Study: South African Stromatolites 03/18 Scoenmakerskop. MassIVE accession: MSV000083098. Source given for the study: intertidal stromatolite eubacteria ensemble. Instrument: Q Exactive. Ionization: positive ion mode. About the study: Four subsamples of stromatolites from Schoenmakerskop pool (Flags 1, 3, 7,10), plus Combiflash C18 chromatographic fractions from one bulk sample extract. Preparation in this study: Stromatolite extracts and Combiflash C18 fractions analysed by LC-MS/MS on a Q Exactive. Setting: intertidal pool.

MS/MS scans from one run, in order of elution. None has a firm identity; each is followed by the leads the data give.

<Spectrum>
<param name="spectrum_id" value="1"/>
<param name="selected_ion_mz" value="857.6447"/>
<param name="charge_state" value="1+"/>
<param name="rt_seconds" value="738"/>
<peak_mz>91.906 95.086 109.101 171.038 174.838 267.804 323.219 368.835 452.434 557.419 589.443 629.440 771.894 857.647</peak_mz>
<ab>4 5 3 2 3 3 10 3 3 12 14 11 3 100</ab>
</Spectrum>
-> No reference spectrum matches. Formula: undetermined. Fragments with one fitting formula: 109.101 C8H13+, 95.086 C7H11+.

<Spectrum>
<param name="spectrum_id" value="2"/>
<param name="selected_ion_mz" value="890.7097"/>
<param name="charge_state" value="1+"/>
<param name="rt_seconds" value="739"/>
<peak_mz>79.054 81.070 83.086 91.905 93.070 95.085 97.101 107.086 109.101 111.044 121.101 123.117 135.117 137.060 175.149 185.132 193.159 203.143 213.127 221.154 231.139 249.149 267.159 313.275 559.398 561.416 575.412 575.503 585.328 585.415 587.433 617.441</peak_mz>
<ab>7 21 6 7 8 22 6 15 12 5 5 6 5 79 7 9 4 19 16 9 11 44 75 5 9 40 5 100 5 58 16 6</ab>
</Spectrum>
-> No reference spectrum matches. Formula: undetermined. Fragments with one fitting formula: 135.117 C10H15+, 123.117 C9H15+, 111.044 C6H7O2+, 109.101 C8H13+, 107.086 C8H11+, 97.101 C7H13+, 95.085 C7H11+, 93.070 C7H9+, 83.086 C6H11+, 81.070 C6H9+, 79.054 C6H7+.

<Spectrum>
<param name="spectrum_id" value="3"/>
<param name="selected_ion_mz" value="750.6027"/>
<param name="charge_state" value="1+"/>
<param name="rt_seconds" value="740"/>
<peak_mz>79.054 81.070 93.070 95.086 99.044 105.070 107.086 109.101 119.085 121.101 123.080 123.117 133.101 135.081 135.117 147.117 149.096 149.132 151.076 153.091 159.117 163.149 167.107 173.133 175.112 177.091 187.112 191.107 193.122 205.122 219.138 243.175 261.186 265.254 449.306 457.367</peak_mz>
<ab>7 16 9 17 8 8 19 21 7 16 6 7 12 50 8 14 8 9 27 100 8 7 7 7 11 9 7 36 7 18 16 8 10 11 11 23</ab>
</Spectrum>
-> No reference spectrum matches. Ranked ion formulas (unconfirmed): C48H80NO5+, score 0.54; C41H85NO8P+, score 0.45. Top candidate: [M+NH4]+ of C48H76O5. Under C48H80NO5+: assigned ions: 457.367 C30H49O3+, 449.306 C30H41O3+, 265.254 C18H33O+, 261.186 C17H25O2+, 243.175 C17H23O+, 219.138 C14H19O2+, 205.122 C13H17O2+, 193.122 C12H17O2+, 191.107 C12H15O2+, 187.112 C13H15O+, 177.091 C11H13O2+, 175.112 C12H15O+, 173.133 C13H17+, 167.107 C10H15O2+, 163.149 C12H19+, 159.117 C12H15+, 153.091 C9H13O2+, 151.076 C9H11O2+, 149.132 C11H17+, 149.096 C10H13O+, 147.117 C11H15+, 135.117 C10H15+, 135.081 C9H11O+, 133.101 C10H13+, 123.117 C9H15+, 123.080 C8H11O+, 119.085 C9H11+, 109.101 C8H13+, 107.086 C8H11+, 105.070 C8H9+, 99.044 C5H7O2+, 95.086 C7H11+, 93.070 C7H9+, 81.070 C6H9+, 79.054 C6H7+.

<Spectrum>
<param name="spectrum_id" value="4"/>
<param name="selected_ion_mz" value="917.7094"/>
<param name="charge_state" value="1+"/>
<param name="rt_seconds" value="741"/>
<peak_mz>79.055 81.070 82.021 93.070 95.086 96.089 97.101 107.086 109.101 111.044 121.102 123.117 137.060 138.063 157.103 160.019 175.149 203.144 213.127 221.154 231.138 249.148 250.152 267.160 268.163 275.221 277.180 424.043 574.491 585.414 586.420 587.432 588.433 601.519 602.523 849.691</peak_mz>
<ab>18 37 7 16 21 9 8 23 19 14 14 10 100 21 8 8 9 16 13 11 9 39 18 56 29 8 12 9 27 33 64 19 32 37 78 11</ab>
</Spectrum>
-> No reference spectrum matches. Formula: undetermined. Fragments with one fitting formula: 123.117 C9H15+, 111.044 C6H7O2+, 109.101 C8H13+, 107.086 C8H11+, 97.101 C7H13+, 95.086 C7H11+, 93.070 C7H9+, 81.070 C6H9+, 79.055 C6H7+.

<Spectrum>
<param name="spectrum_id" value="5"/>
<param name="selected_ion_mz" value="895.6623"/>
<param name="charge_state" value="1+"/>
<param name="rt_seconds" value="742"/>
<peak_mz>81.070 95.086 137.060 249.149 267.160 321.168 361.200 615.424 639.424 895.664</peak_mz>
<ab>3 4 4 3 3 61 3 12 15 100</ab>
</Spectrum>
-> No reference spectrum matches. Formula: undetermined. Fragments with one fitting formula: 137.060 C8H9O2+, 95.086 C7H11+, 81.070 C6H9+.

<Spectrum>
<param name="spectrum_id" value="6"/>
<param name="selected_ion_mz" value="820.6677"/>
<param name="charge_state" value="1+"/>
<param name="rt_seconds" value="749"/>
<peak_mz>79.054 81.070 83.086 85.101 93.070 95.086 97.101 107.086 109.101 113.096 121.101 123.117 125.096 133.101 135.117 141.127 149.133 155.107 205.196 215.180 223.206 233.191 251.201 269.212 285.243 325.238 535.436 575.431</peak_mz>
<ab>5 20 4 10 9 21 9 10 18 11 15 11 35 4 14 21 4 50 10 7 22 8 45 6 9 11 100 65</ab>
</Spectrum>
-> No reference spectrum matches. Formula: undetermined. Fragments with one fitting formula: 155.107 C9H15O2+, 141.127 C9H17O+, 135.117 C10H15+, 125.096 C8H13O+, 123.117 C9H15+, 113.096 C7H13O+, 109.101 C8H13+, 107.086 C8H11+, 97.101 C7H13+, 95.086 C7H11+, 93.070 C7H9+, 85.101 C6H13+, 81.070 C6H9+, 79.054 C6H7+.

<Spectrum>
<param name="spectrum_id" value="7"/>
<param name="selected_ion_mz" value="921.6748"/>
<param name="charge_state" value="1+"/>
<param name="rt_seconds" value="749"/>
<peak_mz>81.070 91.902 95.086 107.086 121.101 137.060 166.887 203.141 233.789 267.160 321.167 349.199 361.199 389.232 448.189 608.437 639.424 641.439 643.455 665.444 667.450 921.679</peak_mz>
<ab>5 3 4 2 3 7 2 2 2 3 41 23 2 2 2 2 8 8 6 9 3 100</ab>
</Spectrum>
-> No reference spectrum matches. Formula: undetermined. Fragments with one fitting formula: 137.060 C8H9O2+, 95.086 C7H11+, 81.070 C6H9+.

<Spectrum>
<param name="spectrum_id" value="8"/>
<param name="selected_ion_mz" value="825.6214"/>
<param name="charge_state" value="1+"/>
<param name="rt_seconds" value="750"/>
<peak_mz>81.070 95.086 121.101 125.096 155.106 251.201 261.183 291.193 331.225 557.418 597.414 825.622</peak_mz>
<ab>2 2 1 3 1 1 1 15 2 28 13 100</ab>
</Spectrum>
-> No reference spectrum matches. Formula: undetermined. Fragments with one fitting formula: 125.096 C8H13O+, 95.086 C7H11+, 81.070 C6H9+.

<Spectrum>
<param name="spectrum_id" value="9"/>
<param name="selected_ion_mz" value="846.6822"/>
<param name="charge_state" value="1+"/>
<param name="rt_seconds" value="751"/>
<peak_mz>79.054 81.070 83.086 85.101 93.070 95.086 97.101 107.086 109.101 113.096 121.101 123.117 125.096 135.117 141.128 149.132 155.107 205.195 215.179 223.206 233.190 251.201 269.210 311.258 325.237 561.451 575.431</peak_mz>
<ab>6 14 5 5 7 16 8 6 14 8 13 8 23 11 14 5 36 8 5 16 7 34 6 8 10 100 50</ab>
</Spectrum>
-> Tentative composition C51H92NO8+.
Annotated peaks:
  79.054 = C6H7+
  81.070 = C6H9+
  83.086 = C6H11+
  85.101 = C6H13+
  93.070 = C7H9+
  95.086 = C7H11+
  97.101 = C7H13+
  107.086 = C8H11+
  109.101 = C8H13+
  113.096 = C7H13O+
  123.117 = C9H15+
  125.096 = C8H13O+
  135.117 = C10H15+
  141.128 = C9H17O+
  149.132 = C11H17+
  155.107 = C9H15O2+
  205.195 = C15H25+
  215.179 = C16H23+
  223.206 = C15H27O+
  233.190 = C16H25O+
  251.201 = C16H27O2+
  311.258 = C19H35O3+
  325.237 = C19H33O4+
  561.451 = C35H61O5+
  575.431 = C35H59O6+

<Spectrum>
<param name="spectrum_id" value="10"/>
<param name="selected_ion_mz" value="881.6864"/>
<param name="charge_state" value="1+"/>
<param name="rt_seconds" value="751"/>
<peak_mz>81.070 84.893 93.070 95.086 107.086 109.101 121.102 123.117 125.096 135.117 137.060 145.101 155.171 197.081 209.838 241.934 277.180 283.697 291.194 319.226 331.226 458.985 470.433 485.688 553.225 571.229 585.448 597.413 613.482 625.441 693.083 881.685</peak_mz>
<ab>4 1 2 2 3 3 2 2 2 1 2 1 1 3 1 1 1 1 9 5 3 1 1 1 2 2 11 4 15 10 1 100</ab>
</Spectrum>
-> Tentative composition C53H94NaO8+.
Annotated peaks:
  81.070 = C6H9+
  93.070 = C7H9+
  95.086 = C7H11+
  107.086 = C8H11+
  109.101 = C8H13+
  123.117 = C9H15+
  125.096 = C8H13O+
  135.117 = C10H15+
  137.060 = C8H9O2+
  145.101 = C11H13+
  197.081 = C10H13O4+
  277.180 = C17H25O3+
  291.194 = C16H28NaO3+
  319.226 = C18H32NaO3+
  331.226 = C21H31O3+
  585.448 = C35H62NaO5+
  597.413 = C35H58NaO6+
  881.685 = precursor

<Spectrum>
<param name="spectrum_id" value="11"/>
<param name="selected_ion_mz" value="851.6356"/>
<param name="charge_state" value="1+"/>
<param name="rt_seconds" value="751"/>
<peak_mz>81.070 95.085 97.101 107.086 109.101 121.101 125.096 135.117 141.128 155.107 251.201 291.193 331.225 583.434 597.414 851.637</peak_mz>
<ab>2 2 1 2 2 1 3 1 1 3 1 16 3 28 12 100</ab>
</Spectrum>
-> Tentative composition C51H88NaO8+.
Annotated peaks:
  81.070 = C6H9+
  95.085 = C7H11+
  97.101 = C7H13+
  107.086 = C8H11+
  109.101 = C8H13+
  125.096 = C8H13O+
  135.117 = C10H15+
  141.128 = C9H17O+
  155.107 = C9H15O2+
  251.201 = C16H27O2+
  291.193 = C16H28NaO3+
  331.225 = C19H32NaO3+
  583.434 = C35H60NaO5+
  851.637 = precursor

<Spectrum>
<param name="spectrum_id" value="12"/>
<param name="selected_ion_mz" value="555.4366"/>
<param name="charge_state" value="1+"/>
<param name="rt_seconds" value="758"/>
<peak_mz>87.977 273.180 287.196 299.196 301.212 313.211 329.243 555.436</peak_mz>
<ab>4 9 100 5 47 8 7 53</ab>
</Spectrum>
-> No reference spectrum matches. Ranked ion formulas (unconfirmed): C31H59N2O6+, score 0.67. Under C31H59N2O6+: peaks explained: 329.243 C17H33N2O4+, 313.211 C16H29N2O4+, 301.212 C15H29N2O4+, 299.196 C15H27N2O4+, 287.196 C14H27N2O4+, 273.180 C13H25N2O4+.

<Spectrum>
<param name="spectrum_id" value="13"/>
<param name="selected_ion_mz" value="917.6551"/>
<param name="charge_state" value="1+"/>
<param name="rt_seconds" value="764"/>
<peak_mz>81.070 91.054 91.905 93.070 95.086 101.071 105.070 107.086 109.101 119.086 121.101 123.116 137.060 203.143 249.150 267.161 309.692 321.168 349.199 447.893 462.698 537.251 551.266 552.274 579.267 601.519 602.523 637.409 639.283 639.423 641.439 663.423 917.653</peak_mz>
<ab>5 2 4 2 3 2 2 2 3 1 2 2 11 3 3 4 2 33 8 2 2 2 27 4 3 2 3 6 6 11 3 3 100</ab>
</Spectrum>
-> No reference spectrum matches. Formula: undetermined. Fragments with one fitting formula: 137.060 C8H9O2+, 123.116 C9H15+, 109.101 C8H13+, 107.086 C8H11+, 105.070 C8H9+, 95.086 C7H11+, 93.070 C7H9+, 81.070 C6H9+.

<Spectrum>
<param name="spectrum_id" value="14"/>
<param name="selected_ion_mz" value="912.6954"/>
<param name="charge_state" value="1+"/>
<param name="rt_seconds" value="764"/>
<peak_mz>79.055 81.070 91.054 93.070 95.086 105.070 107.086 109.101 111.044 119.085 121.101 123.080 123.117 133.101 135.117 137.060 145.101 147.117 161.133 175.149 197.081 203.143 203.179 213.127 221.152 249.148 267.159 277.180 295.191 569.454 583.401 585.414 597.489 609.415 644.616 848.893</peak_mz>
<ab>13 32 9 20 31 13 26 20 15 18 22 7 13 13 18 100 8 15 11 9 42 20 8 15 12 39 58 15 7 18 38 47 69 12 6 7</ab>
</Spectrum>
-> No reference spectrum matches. Formula: undetermined. Fragments with one fitting formula: 161.133 C12H17+, 147.117 C11H15+, 145.101 C11H13+, 135.117 C10H15+, 133.101 C10H13+, 123.117 C9H15+, 123.080 C8H11O+, 119.085 C9H11+, 111.044 C6H7O2+, 109.101 C8H13+, 107.086 C8H11+, 105.070 C8H9+, 95.086 C7H11+, 93.070 C7H9+, 91.054 C7H7+, 81.070 C6H9+, 79.055 C6H7+.

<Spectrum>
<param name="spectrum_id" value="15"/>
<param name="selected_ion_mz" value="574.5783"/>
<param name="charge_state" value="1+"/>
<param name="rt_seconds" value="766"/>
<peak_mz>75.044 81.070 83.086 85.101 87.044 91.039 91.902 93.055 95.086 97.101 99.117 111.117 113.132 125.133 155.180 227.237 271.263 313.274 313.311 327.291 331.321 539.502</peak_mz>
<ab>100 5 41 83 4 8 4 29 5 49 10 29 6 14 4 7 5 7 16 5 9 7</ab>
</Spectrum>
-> Tentative composition C35H76NO4+. (p = 0.51).
Annotated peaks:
  75.044 = C3H7O2+
  81.070 = C6H9+
  83.086 = C6H11+
  85.101 = C6H13+
  87.044 = C4H7O2+
  91.039 = C3H7O3+
  93.055 = C3H9O3+
  95.086 = C7H11+
  97.101 = C7H13+
  99.117 = C7H15+
  111.117 = C8H15+
  113.132 = C8H17+
  125.133 = C9H17+
  155.180 = C11H23+
  227.237 = C15H31O+
  271.263 = C17H35O2+
  313.274 = C19H37O3+
  313.311 = C20H41O2+
  331.321 = C20H43O3+

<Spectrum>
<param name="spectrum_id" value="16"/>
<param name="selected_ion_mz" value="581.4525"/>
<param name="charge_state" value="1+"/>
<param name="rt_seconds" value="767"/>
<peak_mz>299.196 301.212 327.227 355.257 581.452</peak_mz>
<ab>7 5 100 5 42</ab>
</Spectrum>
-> Tentative composition C33H61N2O6+. (p = 0.62).
Annotated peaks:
  299.196 = C15H27N2O4+
  301.212 = C15H29N2O4+
  327.227 = C17H31N2O4+
  581.452 = precursor
